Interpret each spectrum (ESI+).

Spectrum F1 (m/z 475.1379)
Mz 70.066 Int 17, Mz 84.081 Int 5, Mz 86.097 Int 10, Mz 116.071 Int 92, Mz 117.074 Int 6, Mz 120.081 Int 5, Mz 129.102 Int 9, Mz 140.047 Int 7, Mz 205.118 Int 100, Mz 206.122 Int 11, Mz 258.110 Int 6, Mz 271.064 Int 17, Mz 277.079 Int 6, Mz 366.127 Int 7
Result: Formula candidates: C19H27N2O10S+, score 0.67. If C19H27N2O10S+: main product ions: 271.064 C12H15O5S+, 205.118 C8H17N2O4+, 129.102 C6H13N2O+, 120.081 C8H10N+, 116.071 C5H10NO2+, 86.097 C5H12N+, 84.081 C5H10N+, 70.066 C4H8N+. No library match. It comes off at 53 s.

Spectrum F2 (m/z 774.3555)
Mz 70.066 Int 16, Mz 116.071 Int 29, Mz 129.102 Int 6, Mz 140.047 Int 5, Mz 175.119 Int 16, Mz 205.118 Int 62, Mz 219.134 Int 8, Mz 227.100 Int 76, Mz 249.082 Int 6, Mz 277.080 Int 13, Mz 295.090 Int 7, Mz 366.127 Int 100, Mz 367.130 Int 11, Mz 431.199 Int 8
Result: Low-mass fragments fit 129.102 C6H13N2O+, 116.071 C5H10NO2+, 70.066 C4H8N+. Formula: undetermined. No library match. It comes off at 52 s.

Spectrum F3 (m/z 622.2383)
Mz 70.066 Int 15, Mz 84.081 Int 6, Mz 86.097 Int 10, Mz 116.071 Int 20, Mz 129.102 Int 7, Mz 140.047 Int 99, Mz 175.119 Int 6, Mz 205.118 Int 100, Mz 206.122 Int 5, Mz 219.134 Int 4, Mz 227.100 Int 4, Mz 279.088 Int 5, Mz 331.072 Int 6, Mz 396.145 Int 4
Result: Low-mass fragments fit 129.102 C6H13N2O+, 116.071 C5H10NO2+, 86.097 C5H12N+, 84.081 C5H10N+, 70.066 C4H8N+. Formula: undetermined. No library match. It comes off at 53 s.

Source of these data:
Organism: Bathymodiolus brooksi
MS platform: Q Exactive
Preparation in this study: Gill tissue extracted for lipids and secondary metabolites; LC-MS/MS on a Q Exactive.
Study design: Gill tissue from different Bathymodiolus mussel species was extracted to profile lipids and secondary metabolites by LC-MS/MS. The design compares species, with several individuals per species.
Material: gill tissue
Data set: Bathymodiolus comp
Keywords: metabolomics
